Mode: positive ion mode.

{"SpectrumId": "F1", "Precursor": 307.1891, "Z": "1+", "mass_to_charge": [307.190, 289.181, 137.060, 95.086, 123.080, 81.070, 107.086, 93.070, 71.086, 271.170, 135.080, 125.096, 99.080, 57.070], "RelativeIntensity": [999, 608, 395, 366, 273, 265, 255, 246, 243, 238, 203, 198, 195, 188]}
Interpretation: Ion formula probably C18H27O4+. This scan alone may not settle the call. Confidence 0.72. RT 282 s.
Assigned peaks: 57.070 C4H9+; 71.086 C5H11+; 81.070 C6H9+; 93.070 C7H9+; 95.086 C7H11+; 99.080 C6H11O+; 107.086 C8H11+; 135.080 C9H11O+; 137.060 C8H9O2+; 271.170 C18H23O2+ (loss of 2 H2O); 289.181 C18H25O3+ (loss of H2O); 307.190 C18H27O4+ precursor

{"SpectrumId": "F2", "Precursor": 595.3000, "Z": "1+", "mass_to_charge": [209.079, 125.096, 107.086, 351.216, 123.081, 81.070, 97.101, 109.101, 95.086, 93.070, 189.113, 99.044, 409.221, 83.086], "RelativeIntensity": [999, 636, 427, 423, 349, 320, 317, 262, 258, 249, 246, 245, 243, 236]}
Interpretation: Fragments with one fitting formula: 109.101 C8H13+, 107.086 C8H11+, 99.044 C5H7O2+, 97.101 C7H13+, 95.086 C7H11+, 93.070 C7H9+, 83.086 C6H11+, 81.070 C6H9+. RT 281 s.

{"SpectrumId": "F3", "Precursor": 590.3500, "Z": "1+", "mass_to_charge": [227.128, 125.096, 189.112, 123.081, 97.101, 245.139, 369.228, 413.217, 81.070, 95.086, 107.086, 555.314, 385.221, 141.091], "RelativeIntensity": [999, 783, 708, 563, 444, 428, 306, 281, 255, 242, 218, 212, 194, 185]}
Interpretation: Mass differences fit H2O + NH3 to 555.314. Fragments with one fitting formula: 141.091 C8H13O2+, 107.086 C8H11+, 97.101 C7H13+, 95.086 C7H11+, 81.070 C6H9+. RT 280 s.

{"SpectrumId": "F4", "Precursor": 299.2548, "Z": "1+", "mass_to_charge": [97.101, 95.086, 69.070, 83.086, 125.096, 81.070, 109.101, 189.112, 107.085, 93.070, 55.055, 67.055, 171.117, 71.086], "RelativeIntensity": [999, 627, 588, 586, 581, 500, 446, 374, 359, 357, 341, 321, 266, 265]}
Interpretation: Fragments with one fitting formula: 97.101 C7H13+, 95.086 C7H11+, 93.070 C7H9+, 83.086 C6H11+, 81.070 C6H9+, 71.086 C5H11+, 69.070 C5H9+, 67.055 C5H7+, 55.055 C4H7+. RT 281 s.

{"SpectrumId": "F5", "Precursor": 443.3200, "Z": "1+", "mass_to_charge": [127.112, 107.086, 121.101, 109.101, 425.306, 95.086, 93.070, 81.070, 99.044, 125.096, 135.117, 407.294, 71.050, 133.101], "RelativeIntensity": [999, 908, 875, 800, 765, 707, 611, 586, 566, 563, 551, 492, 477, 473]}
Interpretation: Fragments with one fitting formula: 135.117 C10H15+, 127.112 C8H15O+, 109.101 C8H13+, 107.086 C8H11+, 99.044 C5H7O2+, 95.086 C7H11+, 93.070 C7H9+, 81.070 C6H9+, 71.050 C4H7O+. Formula candidates: C25H47O4S+ 0.16. RT 282 s.

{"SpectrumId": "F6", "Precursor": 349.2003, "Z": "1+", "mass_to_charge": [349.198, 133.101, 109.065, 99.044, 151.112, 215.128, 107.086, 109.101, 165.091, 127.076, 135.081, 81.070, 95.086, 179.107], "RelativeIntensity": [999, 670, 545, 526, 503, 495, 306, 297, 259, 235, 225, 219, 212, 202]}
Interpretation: Ion formula probably C18H30NaO5+. Confidence 0.61. RT 280 s.
Assigned peaks: 81.070 C6H9+; 95.086 C7H11+; 99.044 C5H7O2+; 107.086 C8H11+; 109.065 C7H9O+; 109.101 C8H13+; 127.076 C7H11O2+; 135.081 C9H11O+; 151.112 C10H15O+; 165.091 C10H13O2+; 179.107 C11H15O2+; 215.128 C11H19O4+; 349.198 C18H30NaO5+ precursor

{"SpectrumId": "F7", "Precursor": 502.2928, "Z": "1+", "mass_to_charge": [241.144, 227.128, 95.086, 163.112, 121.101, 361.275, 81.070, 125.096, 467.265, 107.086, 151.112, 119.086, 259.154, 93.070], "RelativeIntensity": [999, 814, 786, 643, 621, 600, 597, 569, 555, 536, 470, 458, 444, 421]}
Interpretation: Ion formula probably C23H46NNaO7P+. Another ion of the same compound would help confirm this. Confidence 0.68. RT 280 s.
Assigned peaks: 81.070 C6H9+; 93.070 C7H9+; 95.086 C7H11+; 107.086 C8H11+; 119.086 C9H11+; 151.112 C10H15O+; 163.112 C11H15O+; 227.128 C12H19O4+; 241.144 C13H21O4+

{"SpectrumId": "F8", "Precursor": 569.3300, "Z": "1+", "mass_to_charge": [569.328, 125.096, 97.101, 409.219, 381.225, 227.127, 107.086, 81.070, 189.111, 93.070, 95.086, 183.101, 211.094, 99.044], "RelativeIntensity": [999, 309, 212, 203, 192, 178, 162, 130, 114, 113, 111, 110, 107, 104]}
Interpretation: Ion formula probably C28H50NaO10+. RT 281 s.
Assigned peaks: 81.070 C6H9+; 93.070 C7H9+; 95.086 C7H11+; 97.101 C7H13+; 99.044 C5H7O2+; 107.086 C8H11+; 211.094 C9H16NaO4+; 227.127 C12H19O4+; 381.225 C19H34NaO6+; 409.219 C20H34NaO7+; 569.328 C28H50NaO10+ precursor

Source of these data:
Sample origin: Homo sapiens
Mass spectrometer: Q Exactive
Extract: ethanol-water (9:1)
Material: arm skin
Method: C18 positive ESI, Q Exactive
Clinical group: healthy
Title: Amerindians UrbanizationGradient
